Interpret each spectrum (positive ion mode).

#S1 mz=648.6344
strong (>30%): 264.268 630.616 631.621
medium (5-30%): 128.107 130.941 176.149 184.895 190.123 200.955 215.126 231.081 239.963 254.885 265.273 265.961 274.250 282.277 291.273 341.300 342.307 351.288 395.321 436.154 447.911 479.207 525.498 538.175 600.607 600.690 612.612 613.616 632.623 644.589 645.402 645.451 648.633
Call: Best ion formula, uncertain: C42H82NO3+. Estimated probability 0.83. tR 588 s.
Peaks: 648.633: C42H82NO3+ (precursor); 630.616: C42H80NO2+ (loss of H2O); 612.612: C42H78NO+ (loss of 2 H2O); 600.607: C41H78NO+ (loss of CH4O2); 351.288: C22H39O3+; 282.277: C18H36NO+; 264.268: C18H34N+; 190.123: C12H16NO+; 128.107: C7H14NO+

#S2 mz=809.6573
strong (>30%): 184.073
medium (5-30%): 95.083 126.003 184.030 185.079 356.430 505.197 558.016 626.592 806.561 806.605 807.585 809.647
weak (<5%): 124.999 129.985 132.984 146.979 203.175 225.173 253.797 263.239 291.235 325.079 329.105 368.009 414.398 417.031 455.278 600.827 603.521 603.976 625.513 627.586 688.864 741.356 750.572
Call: A weak lead: SM 42:4;O2, C47H89N2O6P, [M+H]+. Estimated probability 0.58. tR 577 s.
Peaks: 809.647: C47H90N2O6P+ (precursor); 750.572: C44H81NO6P+ (loss of C3H9N); 263.239: C18H31O+; 184.073: C5H15NO4P+

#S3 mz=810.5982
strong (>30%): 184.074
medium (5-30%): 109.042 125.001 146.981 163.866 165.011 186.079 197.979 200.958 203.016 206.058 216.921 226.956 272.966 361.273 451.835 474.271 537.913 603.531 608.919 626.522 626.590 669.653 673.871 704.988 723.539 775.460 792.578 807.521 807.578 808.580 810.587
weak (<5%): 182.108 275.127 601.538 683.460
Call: Probably PC 38:4, C46H84NO8P, as [M+H]+. Estimated probability 0.78. tR 633 s.
Peaks: 723.539: C42H76O7P+ (loss of C4H9NO); 683.460: C38H68O8P+ (loss of C8H17N); 626.590: C42H76NO2+ (loss of C4H9O6P); 626.522: C37H73NO4P+ (loss of C9H12O4); 361.273: C23H37O3+; 206.058: C7H13NO4P+; 197.979: C3H5NO7P+; 184.074: C5H15NO4P+; 125.001: C2H6O4P+

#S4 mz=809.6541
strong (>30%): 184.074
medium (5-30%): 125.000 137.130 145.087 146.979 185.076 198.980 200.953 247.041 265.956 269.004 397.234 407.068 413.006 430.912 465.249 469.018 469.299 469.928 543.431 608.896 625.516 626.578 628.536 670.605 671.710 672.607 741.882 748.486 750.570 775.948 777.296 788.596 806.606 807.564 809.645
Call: C47H90N2O6P+; most likely C47H89N2O6P as [M+H]+. No structure assigned. Estimated probability 0.75. tR 618 s.
Peaks: 809.645: C47H90N2O6P+ (precursor); 543.431: C30H60N2O4P+; 198.980: C7H4O5P+; 145.087: C7H13O3+; 125.000: C2H6O4P+

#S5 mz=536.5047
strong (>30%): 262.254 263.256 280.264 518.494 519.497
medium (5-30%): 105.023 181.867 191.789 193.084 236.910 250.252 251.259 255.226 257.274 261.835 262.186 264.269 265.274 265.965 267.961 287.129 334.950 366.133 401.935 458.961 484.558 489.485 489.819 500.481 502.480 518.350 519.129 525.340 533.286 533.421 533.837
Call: C34H66NO3+; most likely C34H65NO3 as [M+H]+. No structure assigned. Estimated probability 0.85. tR 729 s.
Peaks: 518.494: C34H64NO2+ (loss of H2O); 500.481: C34H62NO+ (loss of 2 H2O); 280.264: C18H34NO+; 264.269: C18H34N+; 262.254: C18H32N+; 250.252: C17H32N+

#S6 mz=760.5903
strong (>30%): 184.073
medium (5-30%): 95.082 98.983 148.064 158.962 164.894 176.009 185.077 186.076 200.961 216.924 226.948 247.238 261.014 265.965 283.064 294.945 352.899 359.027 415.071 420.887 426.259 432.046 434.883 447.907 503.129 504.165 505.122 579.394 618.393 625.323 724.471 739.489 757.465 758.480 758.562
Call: C42H83NO8P+; most likely C42H82NO8P as [M+H]+. No structure assigned. Estimated probability 0.75. tR 618 s.
Peaks: 426.259: C19H41NO7P+; 261.014: C9H10O7P+; 184.073: C5H15NO4P+; 176.009: C5H7NO4P+; 98.983: H4O4P+

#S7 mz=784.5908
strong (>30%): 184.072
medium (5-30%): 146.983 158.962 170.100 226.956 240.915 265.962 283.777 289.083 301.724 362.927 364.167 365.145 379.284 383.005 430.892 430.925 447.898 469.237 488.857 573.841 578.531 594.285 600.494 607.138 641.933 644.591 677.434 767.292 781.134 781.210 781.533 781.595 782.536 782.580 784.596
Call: Best ion formula, uncertain: C44H83NO8P+. Estimated probability 0.58. tR 650 s.
Peaks: 600.494: C38H66NO4+ (loss of C6H17O4P); 578.531: C33H73NO4P+; 379.284: C23H39O4+; 184.072: C5H15NO4P+; 146.983: C4H4O4P+

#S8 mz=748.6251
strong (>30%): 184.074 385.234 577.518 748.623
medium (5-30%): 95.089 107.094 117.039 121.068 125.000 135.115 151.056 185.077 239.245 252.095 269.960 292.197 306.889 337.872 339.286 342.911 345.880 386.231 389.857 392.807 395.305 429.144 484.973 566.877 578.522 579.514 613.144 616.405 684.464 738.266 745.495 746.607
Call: A weak lead: PC O-34:0, C42H86NO7P, [M+H]+. Estimated probability 0.58. tR 567 s.
Peaks: 748.623: C42H87NO7P+ (precursor); 579.514: C33H72O5P+ (loss of C9H15NO2); 578.522: C33H73NO4P+ (loss of C9H14O3); 339.286: C21H39O3+; 184.074: C5H15NO4P+; 125.000: C2H6O4P+

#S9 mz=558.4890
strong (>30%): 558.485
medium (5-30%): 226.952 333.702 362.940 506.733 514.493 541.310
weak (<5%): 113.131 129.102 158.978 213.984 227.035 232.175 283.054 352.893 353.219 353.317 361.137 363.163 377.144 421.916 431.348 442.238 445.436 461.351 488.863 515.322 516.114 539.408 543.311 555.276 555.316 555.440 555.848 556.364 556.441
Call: The ion is C34H65NNaO3+. Another ion of the same compound would help confirm this. tR 727 s.

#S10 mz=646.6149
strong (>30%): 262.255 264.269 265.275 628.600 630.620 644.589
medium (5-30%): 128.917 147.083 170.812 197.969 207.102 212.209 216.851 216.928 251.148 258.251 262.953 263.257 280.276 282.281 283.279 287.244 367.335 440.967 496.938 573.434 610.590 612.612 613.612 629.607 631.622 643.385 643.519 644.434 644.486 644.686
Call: Probably Cer 42:3;O2, C42H79NO3, as [M+H]+. tR 637 s.

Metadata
Species named by the depositors: Homo sapiens
Acquired on: maXis
Preparation in this study: Samples extracted with ethyl acetate or methanol; analysed by LC-MS/MS on a maXis qTOF instrument.
Clinical group: cystic fibrosis
Extract: ethyl acetate
Project: Lung cysticFibrosis tandemMS
